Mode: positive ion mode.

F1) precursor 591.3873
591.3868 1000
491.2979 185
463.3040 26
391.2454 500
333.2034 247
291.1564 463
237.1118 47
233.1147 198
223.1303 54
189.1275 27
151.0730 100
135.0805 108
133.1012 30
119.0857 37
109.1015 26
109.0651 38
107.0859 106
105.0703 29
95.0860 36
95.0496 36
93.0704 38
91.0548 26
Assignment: Low-mass fragments fit 135.0805 C9H11O+, 133.1012 C10H13+, 119.0857 C9H11+, 109.1015 C8H13+, 109.0651 C7H9O+, 107.0859 C8H11+, 105.0703 C8H9+, 95.0860 C7H11+, 95.0496 C6H7O+, 93.0704 C7H9+, 91.0548 C7H7+. Candidate ion formulas, none certain: C32H56NaO8+ (100% of fragment height). RT 672 s.

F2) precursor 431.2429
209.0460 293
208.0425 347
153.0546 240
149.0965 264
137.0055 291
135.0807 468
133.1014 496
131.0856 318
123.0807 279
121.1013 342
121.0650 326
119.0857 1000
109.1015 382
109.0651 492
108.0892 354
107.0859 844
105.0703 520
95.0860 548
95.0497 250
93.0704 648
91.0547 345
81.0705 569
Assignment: Low-mass fragments fit 153.0546 C8H9O3+, 149.0965 C10H13O+, 135.0807 C9H11O+, 133.1014 C10H13+, 131.0856 C10H11+, 123.0807 C8H11O+, 121.1013 C9H13+, 121.0650 C8H9O+, 119.0857 C9H11+, 109.1015 C8H13+, 109.0651 C7H9O+, 107.0859 C8H11+, 105.0703 C8H9+, 95.0860 C7H11+, 95.0497 C6H7O+, 93.0704 C7H9+, 91.0547 C7H7+. Often a marker: 91.0547 (benzyl or tropylium); isomers are possible. RT 678 s.

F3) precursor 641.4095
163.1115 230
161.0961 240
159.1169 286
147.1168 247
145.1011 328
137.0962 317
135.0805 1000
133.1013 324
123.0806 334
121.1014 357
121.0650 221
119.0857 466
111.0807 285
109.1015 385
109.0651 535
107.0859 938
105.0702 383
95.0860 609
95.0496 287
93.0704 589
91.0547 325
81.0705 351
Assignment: Low-mass fragments fit 163.1115 C11H15O+, 159.1169 C12H15+, 147.1168 C11H15+, 145.1011 C11H13+, 137.0962 C9H13O+, 135.0805 C9H11O+, 133.1013 C10H13+, 123.0806 C8H11O+, 121.1014 C9H13+, 121.0650 C8H9O+, 119.0857 C9H11+, 111.0807 C7H11O+, 109.1015 C8H13+, 109.0651 C7H9O+, 107.0859 C8H11+, 105.0702 C8H9+, 95.0860 C7H11+, 95.0496 C6H7O+, 93.0704 C7H9+, 91.0547 C7H7+. Often a marker: 91.0547 (benzyl or tropylium); isomers are possible. Candidate ion formulas, none certain: C31H61O13+ (95% of fragment height). RT 678 s.

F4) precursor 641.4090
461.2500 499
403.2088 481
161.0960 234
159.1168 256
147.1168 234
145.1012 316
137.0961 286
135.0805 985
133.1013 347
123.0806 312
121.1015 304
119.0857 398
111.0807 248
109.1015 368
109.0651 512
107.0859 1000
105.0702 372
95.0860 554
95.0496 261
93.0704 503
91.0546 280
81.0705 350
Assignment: Low-mass fragments fit 161.0960 C11H13O+, 159.1168 C12H15+, 147.1168 C11H15+, 145.1012 C11H13+, 137.0961 C9H13O+, 135.0805 C9H11O+, 133.1013 C10H13+, 123.0806 C8H11O+, 121.1015 C9H13+, 119.0857 C9H11+, 111.0807 C7H11O+, 109.1015 C8H13+, 109.0651 C7H9O+, 107.0859 C8H11+, 105.0702 C8H9+, 95.0860 C7H11+, 95.0496 C6H7O+, 93.0704 C7H9+, 91.0546 C7H7+. Often a marker: 91.0546 (benzyl or tropylium); isomers are possible. Candidate ion formulas, none certain: C31H61O13+ (84% of fragment height). RT 680 s.

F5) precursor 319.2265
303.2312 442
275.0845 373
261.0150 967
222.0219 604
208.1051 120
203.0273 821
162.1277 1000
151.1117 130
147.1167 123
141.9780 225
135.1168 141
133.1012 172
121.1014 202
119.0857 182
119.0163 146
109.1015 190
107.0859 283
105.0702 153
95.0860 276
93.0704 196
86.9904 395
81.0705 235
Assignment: Ion C20H31O3+, likely [M+H]+ of C20H30O3; structure open. Some main peaks are unassigned, so the spectrum may be mixed. RT 684 s.

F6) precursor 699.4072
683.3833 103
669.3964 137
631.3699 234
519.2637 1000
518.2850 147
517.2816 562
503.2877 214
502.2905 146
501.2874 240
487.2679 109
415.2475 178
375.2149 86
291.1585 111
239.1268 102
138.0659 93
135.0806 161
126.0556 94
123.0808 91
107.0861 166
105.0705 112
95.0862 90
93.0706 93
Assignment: Precursor loses CH2O to 669.3964. Low-mass fragments fit 135.0806 C9H11O+, 126.0556 C6H8NO2+, 123.0808 C8H11O+, 107.0861 C8H11+, 105.0705 C8H9+. RT 692 s.

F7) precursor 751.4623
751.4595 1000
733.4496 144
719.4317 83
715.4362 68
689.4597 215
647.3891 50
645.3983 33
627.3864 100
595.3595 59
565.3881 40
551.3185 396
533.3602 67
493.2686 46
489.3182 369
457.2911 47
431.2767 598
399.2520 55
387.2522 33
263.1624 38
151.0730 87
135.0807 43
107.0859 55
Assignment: Tentative composition C39H68NaO12+. RT 696 s.
Peak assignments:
751.4595 = C39H68NaO12+ (precursor)
733.4496 = C39H66NaO11+ (loss of H2O)
689.4597 = C38H66NaO9+ (loss of CH2O3)
645.3983 = C35H58NaO9+
565.3881 = C36H53O5+
551.3185 = C28H48NaO9+
489.3182 = C27H46NaO6+
431.2767 = C24H40NaO5+
399.2520 = C23H36NaO4+
387.2522 = C22H36NaO4+
263.1624 = C14H24NaO3+
151.0730 = C7H12NaO2+
135.0807 = C9H11O+
107.0859 = C8H11+
Candidates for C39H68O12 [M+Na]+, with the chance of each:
0.10 CCC1(C2OC(C3OC(CO)(OCCOC)C(C)CC3C)CC2C)CCC(C2(C)CCC3(CC(O)C(C)C(C(C)C(OC)C(C)C(=O)O)O3)O2)O1
0.90 other

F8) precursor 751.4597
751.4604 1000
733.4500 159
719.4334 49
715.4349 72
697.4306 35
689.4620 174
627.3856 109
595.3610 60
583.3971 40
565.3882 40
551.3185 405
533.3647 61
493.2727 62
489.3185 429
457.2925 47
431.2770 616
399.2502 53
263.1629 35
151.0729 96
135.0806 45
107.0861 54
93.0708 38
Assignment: Tentative composition C39H68NaO12+. RT 697 s.
Peak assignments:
751.4604 = C39H68NaO12+ (precursor)
733.4500 = C39H66NaO11+ (loss of H2O)
719.4334 = C38H64NaO11+ (loss of CH4O)
689.4620 = C38H66NaO9+ (loss of CH2O3)
583.3971 = C34H56NaO6+
565.3882 = C36H53O5+
551.3185 = C28H48NaO9+
489.3185 = C27H46NaO6+
457.2925 = C26H42NaO5+
431.2770 = C24H40NaO5+
399.2502 = C23H36NaO4+
263.1629 = C14H24NaO3+
151.0729 = C7H12NaO2+
135.0806 = C9H11O+
107.0861 = C8H11+
93.0708 = C7H9+
Candidates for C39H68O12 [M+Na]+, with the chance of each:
0.10 CCC1(C2OC(C3OC(CO)(OCCOC)C(C)CC3C)CC2C)CCC(C2(C)CCC3(CC(O)C(C)C(C(C)C(OC)C(C)C(=O)O)O3)O2)O1
0.90 other

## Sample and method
Organism: Streptomyces scabies
MS platform: Q Exactive
Extract: methanol
Medium: MYM
Genotype: wild type
Data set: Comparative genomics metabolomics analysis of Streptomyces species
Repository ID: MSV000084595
